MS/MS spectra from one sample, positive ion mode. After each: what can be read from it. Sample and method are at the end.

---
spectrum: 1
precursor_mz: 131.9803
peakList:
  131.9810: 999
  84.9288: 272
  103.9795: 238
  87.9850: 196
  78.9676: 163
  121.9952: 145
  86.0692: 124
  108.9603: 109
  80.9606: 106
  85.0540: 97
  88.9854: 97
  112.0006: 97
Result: Reads as inorganic or metal-containing ion. RT = 1.0 min

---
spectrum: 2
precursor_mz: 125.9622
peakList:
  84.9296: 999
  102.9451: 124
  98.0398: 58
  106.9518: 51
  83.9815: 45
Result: Reads as inorganic or metal-containing ion. RT = 2.9 min

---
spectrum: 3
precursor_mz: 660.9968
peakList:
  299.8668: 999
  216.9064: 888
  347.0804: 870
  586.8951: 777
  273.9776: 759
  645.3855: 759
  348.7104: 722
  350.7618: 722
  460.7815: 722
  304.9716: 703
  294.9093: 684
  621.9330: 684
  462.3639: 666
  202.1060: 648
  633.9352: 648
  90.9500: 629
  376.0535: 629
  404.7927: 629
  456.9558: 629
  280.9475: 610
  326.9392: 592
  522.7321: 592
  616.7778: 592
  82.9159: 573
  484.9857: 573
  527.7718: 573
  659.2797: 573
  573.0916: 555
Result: Reads as inorganic or metal-containing ion. RT = 3.2 min

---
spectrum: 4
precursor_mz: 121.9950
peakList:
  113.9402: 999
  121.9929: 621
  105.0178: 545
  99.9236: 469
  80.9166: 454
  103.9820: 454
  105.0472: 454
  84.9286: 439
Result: Reads as inorganic or metal-containing ion. RT = 3.2 min

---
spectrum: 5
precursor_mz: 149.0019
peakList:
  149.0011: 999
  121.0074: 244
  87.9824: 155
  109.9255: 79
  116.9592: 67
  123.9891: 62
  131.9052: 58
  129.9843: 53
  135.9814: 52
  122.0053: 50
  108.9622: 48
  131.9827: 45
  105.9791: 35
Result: Reads as inorganic or metal-containing ion. RT = 4.1 min

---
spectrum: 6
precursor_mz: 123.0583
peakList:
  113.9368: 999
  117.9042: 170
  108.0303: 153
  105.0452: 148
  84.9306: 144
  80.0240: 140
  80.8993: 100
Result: Unknown. RT = 4.1 min

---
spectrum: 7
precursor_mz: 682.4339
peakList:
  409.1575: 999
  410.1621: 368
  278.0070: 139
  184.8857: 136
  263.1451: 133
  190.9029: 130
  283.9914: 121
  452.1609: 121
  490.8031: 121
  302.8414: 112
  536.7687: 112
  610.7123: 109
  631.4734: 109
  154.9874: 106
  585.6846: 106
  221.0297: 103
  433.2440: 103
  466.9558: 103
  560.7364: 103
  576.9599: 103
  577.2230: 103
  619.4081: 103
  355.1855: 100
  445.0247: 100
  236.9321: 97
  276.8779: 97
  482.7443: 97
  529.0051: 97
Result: Tentative composition C40H60NO8+. Some main peaks are unassigned, so the spectrum may be mixed. RT = 4.6 min

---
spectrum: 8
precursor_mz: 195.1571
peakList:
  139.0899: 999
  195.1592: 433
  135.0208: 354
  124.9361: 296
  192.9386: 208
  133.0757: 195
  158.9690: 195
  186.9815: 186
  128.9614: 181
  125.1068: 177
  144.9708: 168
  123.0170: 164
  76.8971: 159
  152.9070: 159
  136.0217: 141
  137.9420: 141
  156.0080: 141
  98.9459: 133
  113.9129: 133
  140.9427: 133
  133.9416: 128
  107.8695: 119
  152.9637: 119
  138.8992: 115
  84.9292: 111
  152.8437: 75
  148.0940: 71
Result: Unknown. RT = 5.5 min

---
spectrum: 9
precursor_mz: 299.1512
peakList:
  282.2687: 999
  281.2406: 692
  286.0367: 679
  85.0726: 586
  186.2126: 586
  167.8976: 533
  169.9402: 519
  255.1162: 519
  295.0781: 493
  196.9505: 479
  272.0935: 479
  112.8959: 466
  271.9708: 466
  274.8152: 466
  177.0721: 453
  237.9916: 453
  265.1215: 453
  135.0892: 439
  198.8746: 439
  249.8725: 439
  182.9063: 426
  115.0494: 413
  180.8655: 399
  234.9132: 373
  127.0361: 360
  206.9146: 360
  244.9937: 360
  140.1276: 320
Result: Small ions: 115.0494 C4H7N2O2+. RT = 5.8 min

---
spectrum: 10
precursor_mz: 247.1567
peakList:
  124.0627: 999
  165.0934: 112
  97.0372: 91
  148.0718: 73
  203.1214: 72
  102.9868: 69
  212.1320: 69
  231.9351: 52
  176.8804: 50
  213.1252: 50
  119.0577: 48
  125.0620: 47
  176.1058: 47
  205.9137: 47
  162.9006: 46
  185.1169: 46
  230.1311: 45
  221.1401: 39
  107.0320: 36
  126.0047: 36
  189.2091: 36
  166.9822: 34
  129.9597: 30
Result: Ranked ion formulas (unconfirmed): C13H19N4O+ (score 0.34, explains 30%). RT = 6.7 min

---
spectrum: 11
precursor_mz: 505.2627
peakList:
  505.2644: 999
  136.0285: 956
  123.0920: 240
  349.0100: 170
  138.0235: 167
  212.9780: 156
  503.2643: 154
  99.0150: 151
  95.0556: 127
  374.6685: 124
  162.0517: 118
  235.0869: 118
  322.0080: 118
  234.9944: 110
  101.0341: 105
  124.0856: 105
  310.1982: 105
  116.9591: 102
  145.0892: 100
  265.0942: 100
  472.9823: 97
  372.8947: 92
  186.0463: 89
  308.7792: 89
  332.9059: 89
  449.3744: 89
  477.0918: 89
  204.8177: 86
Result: Small ions: 123.0920 C7H11N2+, 101.0341 C3H5N2O2+. RT = 7.0 min

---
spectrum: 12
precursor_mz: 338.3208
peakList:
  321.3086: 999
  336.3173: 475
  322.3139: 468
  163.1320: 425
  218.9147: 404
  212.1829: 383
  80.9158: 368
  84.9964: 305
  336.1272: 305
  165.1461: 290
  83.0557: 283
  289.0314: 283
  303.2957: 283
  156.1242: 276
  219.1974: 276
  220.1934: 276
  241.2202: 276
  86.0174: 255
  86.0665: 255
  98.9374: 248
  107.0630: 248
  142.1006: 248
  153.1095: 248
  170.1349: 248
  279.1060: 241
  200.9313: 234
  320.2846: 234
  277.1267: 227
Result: Unassigned. RT = 7.9 min

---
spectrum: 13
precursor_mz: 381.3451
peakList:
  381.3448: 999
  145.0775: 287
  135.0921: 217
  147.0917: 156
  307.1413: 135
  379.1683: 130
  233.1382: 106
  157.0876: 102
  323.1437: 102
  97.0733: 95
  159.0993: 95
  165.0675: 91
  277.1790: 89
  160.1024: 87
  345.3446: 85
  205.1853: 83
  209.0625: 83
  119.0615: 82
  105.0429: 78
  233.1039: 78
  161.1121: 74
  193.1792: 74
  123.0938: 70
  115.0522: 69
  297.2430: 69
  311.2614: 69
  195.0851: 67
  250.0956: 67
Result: Small ions: 147.0917 C9H11N2+, 135.0921 C8H11N2+. RT = 8.0 min

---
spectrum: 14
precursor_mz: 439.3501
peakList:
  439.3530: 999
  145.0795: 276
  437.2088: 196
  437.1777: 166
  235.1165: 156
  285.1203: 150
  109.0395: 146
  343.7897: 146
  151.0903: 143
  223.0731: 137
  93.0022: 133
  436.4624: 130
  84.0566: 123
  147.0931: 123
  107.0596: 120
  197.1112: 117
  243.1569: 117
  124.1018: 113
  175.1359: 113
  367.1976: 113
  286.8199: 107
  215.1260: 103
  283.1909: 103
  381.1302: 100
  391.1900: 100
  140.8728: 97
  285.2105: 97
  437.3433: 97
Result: Small ions: 109.0395 C5H5N2O+, 107.0596 C6H7N2+. RT = 8.0 min

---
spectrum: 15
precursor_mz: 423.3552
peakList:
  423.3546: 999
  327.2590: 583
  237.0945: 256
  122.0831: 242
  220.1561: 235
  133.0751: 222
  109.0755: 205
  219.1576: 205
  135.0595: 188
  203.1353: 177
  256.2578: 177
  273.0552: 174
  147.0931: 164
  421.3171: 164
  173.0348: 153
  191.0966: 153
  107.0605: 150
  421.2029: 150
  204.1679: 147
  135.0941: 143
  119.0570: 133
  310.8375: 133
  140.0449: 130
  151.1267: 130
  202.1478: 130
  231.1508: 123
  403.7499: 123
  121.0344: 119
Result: Small ions: 140.0449 C5H6N3O2+, 109.0755 C6H9N2+, 107.0605 C6H7N2+. RT = 8.2 min

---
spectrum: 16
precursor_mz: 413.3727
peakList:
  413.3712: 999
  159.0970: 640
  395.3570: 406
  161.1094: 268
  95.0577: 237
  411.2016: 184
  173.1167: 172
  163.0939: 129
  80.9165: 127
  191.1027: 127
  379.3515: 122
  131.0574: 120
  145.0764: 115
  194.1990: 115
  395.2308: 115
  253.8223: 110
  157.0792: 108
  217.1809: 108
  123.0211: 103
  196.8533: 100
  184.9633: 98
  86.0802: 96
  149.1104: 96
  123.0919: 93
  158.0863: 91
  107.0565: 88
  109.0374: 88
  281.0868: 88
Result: Small ions: 145.0764 C9H9N2+, 123.0919 C7H11N2+. RT = 8.2 min

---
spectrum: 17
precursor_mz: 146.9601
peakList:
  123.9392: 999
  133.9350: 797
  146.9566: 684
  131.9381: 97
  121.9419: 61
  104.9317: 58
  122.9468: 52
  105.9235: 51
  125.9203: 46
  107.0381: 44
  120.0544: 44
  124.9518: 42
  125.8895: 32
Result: Reads as inorganic or metal-containing ion. RT = 8.6 min

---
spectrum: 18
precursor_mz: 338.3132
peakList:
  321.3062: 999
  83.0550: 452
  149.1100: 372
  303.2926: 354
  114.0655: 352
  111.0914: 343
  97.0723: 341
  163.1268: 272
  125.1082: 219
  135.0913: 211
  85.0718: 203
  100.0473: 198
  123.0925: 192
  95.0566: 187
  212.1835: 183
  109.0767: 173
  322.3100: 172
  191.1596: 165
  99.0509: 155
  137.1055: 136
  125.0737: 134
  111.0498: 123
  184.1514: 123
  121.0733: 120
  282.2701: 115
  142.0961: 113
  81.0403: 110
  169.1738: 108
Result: Small ions: 135.0913 C8H11N2+, 125.1082 C7H13N2+, 123.0925 C7H11N2+, 114.0655 C4H8N3O+, 111.0914 C6H11N2+, 109.0767 C6H9N2+. RT = 8.7 min

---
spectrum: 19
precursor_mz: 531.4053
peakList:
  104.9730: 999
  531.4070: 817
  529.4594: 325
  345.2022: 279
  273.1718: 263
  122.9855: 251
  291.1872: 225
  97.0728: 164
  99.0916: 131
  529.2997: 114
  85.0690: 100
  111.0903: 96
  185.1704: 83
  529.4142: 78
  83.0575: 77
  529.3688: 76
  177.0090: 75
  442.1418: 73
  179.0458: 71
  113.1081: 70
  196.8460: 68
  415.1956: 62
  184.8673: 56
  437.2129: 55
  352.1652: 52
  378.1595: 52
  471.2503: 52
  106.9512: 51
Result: Small ions: 113.1081 C6H13N2+, 99.0916 C5H11N2+. RT = 8.9 min

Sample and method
Acquired on: maXis
Sample metadata: run type: blank
Study: 20200205 FecalKit LCMS Evaluation
